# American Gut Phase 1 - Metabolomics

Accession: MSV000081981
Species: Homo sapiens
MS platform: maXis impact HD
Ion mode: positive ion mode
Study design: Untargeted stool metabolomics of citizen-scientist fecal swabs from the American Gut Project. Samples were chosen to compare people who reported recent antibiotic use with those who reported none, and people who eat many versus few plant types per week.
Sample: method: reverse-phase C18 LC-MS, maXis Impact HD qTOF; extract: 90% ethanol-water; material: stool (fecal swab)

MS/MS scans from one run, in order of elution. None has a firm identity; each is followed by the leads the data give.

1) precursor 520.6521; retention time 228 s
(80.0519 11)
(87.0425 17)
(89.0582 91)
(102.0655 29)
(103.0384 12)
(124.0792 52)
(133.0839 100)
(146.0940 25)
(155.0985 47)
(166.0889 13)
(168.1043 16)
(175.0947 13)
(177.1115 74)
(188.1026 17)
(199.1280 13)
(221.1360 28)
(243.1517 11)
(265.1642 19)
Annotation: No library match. No formula scored well. Fragments with one fitting formula: 103.0384 C4H7O3+, 102.0655 C3H8N3O+.

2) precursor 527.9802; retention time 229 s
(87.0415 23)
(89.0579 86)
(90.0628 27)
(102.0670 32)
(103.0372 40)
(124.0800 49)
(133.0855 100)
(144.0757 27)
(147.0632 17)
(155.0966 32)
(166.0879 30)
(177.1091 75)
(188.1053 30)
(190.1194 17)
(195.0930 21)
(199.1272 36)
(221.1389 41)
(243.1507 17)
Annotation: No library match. No formula scored well. Fragments with one fitting formula: 144.0757 C5H10N3O2+.

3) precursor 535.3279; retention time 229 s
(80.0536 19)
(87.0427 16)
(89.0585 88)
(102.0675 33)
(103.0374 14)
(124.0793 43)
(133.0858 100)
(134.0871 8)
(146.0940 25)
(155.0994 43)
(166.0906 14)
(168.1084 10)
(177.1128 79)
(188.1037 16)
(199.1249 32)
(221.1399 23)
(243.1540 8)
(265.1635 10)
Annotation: Best ion formula, uncertain: C30H47O8+. A better scan would help confirm this.

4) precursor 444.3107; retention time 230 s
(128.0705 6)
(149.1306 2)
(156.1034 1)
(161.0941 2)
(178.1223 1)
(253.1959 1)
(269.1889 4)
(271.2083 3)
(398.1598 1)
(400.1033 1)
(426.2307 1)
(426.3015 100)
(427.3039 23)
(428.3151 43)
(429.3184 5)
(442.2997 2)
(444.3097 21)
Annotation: Ion C27H42NO4+, likely [M+H]+ of C27H41NO4; structure open. Estimated probability 0.84.
Peaks: 128.0705 = C6H10NO2+ | 426.3015 = C27H40NO3+ (loss of H2O) | 444.3097 = C27H42NO4+ (precursor)

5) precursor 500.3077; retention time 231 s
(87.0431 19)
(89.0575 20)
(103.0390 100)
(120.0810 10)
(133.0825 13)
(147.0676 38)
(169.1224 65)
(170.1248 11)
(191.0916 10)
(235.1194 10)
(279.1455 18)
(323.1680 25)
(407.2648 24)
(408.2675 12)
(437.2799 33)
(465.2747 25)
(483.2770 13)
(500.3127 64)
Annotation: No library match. No formula scored well. Fragments with one fitting formula: 169.1224 C10H17O2+, 120.0810 C8H10N+, 103.0390 C4H7O3+, 87.0431 C4H7O2+.

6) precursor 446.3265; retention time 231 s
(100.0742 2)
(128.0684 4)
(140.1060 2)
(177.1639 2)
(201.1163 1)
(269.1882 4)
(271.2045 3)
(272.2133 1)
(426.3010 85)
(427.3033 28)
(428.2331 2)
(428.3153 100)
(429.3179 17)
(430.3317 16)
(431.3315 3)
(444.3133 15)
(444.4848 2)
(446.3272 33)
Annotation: Ion formula C27H44NO4+; adduct and structure open.

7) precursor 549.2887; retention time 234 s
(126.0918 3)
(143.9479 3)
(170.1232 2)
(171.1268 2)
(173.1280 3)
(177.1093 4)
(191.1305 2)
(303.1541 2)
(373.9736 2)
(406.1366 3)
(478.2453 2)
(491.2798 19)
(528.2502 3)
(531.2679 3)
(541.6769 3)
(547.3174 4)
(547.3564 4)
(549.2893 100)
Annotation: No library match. No formula scored well. Fragments with one fitting formula: 126.0918 C7H12NO+.

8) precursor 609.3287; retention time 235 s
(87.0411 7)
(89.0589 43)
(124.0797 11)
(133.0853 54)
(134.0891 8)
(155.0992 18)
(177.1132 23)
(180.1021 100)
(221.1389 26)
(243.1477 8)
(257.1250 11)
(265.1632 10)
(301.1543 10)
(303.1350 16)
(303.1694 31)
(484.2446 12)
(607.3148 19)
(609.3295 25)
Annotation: Ion C33H45N4O7+, likely [M+H]+ of C33H44N4O7; structure open. Class: Tetrapyrroles and derivatives. Estimated probability 0.77.
Peaks: 180.1021 = C10H14NO2+ | 243.1477 = C15H19N2O+ | 257.1250 = C10H17N4O4+ | 265.1632 = C12H25O6+ | 301.1543 = C17H21N2O3+ | 303.1350 = C16H19N2O4+ | 303.1694 = C17H23N2O3+ | 609.3295 = C33H45N4O7+ (precursor)

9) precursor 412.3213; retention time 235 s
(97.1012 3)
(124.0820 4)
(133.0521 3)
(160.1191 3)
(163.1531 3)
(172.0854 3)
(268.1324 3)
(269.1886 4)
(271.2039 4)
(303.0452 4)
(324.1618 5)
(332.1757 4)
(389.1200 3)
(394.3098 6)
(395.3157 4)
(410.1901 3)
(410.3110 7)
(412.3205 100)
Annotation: Best ion formula, uncertain: C27H42NO2+.

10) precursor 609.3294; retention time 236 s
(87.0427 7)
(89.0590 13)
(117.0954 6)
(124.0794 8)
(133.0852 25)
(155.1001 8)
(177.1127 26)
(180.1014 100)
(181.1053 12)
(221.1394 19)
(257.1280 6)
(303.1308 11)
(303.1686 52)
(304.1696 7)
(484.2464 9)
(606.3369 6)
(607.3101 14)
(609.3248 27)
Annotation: Ion C33H45N4O7+, likely [M+H]+ of C33H44N4O7; structure open. Class: Tetrapyrroles and derivatives. Estimated probability 0.78.
Peaks: 180.1014 = C10H14NO2+ | 257.1280 = C15H17N2O2+ | 303.1686 = C17H23N2O3+ | 484.2464 = C31H34NO4+ | 609.3248 = C33H45N4O7+ (precursor)

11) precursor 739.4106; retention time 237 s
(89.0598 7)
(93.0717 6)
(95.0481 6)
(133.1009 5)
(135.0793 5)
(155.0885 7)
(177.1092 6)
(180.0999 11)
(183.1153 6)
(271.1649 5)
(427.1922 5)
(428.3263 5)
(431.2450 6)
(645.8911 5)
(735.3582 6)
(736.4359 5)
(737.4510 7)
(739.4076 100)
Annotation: Ion formula C33H64NaO16+; adduct and structure open. Another ion of the same compound would help confirm this.

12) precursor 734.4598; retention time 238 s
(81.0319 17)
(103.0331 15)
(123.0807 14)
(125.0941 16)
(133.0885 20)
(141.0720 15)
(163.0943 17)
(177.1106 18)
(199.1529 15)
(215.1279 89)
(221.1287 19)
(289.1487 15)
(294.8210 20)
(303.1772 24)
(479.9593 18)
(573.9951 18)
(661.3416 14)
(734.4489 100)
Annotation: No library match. No formula scored well. Fragments with one fitting formula: 123.0807 C8H11O+.

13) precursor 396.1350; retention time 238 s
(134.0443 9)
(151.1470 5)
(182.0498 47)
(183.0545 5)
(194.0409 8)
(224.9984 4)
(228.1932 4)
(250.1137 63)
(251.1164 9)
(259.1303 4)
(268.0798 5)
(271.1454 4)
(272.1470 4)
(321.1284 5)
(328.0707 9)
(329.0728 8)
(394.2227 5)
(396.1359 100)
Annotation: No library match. No formula scored well. Neutral losses: C5H8 to 328.0707. Fragments with one fitting formula: 151.1470 C11H19+.

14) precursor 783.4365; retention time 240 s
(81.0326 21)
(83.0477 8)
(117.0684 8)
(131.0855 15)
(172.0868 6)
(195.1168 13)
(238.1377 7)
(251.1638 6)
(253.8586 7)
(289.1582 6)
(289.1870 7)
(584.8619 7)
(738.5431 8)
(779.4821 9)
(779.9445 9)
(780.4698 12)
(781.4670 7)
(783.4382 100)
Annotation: Best ion formula, uncertain: C35H68NaO17+. Another ion of the same compound would help confirm this.

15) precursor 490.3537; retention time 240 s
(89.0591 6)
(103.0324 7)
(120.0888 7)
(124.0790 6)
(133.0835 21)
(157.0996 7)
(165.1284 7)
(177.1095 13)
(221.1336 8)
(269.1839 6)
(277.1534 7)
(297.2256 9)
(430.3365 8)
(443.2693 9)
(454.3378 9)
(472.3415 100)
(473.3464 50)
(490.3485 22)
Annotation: Best ion formula, uncertain: C29H48NO5+. Estimated probability 0.60.
Peaks: 472.3415 = C29H46NO4+ (loss of H2O) | 490.3485 = C29H48NO5+ (precursor)

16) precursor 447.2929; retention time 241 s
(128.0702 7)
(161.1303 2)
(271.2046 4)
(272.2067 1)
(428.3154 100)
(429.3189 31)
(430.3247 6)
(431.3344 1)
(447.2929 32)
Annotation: Best ion formula, uncertain: C21H44NaO8+. Another ion of the same compound would help confirm this. Some main peaks are unassigned, so the spectrum may be mixed.

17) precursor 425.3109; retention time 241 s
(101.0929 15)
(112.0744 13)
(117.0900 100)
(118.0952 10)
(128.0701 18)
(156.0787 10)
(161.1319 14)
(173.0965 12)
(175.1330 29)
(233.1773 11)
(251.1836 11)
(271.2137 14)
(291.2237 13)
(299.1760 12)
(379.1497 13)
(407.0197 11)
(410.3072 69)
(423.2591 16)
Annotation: Likely PPG (7), CC(O)COC(C)COC(C)COC(C)COC(C)COC(C)COC(C)CO (C21H44O8, [M+H]+).

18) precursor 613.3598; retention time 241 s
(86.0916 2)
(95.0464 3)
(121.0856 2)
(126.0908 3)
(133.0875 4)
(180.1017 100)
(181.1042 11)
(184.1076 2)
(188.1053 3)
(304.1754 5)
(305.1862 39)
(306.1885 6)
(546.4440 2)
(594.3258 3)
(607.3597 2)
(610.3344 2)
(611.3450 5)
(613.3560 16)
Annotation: Best ion formula, uncertain: C33H49N4O7+. Estimated probability 0.70.
Peaks: 180.1017 = C10H14NO2+ | 304.1754 = C14H26NO6+ | 305.1862 = C17H25N2O3+ | 613.3560 = C33H49N4O7+ (precursor)

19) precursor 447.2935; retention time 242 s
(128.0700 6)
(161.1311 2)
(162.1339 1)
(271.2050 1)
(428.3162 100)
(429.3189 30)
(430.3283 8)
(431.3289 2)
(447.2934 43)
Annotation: Best ion formula, uncertain: C21H44NaO8+. Another ion of the same compound would help confirm this. Some main peaks are unassigned, so the spectrum may be mixed.

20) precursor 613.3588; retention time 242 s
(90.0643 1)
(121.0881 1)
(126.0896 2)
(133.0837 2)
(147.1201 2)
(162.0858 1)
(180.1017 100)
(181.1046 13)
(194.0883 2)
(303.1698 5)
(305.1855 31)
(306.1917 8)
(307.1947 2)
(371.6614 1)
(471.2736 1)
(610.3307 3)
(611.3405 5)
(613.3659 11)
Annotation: Best ion formula, uncertain: C33H49N4O7+. Class: Tetrapyrroles and derivatives. Estimated probability 0.70.
Peaks: 180.1017 = C10H14NO2+ | 303.1698 = C17H23N2O3+ | 305.1855 = C17H25N2O3+

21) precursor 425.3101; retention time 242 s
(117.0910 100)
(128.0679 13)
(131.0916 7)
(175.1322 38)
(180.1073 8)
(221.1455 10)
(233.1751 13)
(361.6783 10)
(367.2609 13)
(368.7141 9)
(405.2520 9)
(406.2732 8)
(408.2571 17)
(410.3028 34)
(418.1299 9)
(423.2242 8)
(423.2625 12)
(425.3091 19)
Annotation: Likely PPG (7), CC(O)COC(C)COC(C)COC(C)COC(C)COC(C)COC(C)CO (C21H44O8, [M+H]+). Class: Organooxygen compounds. Estimated probability 0.79.
Peaks: 117.0910 = C6H13O2+ | 175.1322 = C9H19O3+ | 233.1751 = C12H25O4+ | 425.3091 = C21H45O8+ (precursor)
Possible structures for C21H44O8 [M+H]+ (probability): PPG (7), CC(O)COC(C)COC(C)COC(C)COC(C)COC(C)COC(C)CO (79%) | other (21%)

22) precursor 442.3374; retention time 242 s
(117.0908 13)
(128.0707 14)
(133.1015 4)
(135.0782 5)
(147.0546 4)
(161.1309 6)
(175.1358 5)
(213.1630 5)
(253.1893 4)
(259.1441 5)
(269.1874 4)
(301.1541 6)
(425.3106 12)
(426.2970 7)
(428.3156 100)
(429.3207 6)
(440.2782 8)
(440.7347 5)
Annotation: Best ion formula, uncertain: C21H48NO8+. A better scan would help confirm this. Some main peaks are unassigned, so the spectrum may be mixed.

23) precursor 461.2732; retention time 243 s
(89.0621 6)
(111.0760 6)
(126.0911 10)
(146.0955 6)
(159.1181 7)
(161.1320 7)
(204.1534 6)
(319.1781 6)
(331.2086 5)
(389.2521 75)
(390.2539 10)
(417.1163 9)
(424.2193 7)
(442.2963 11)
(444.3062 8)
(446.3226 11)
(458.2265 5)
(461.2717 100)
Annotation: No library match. No formula scored well. Fragments with one fitting formula: 161.1320 C12H17+, 146.0955 C10H12N+.

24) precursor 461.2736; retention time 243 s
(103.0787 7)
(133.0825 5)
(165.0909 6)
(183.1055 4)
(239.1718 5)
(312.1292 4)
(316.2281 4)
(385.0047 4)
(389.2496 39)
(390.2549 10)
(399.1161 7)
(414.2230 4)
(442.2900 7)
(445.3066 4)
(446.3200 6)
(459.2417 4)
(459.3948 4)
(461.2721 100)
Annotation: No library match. No formula scored well.

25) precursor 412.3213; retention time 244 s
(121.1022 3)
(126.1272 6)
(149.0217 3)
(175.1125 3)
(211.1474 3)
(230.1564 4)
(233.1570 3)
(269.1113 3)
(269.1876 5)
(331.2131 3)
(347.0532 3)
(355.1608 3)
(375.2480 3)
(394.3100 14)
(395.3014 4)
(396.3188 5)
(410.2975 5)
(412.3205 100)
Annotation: Best ion formula, uncertain: C27H42NO2+.
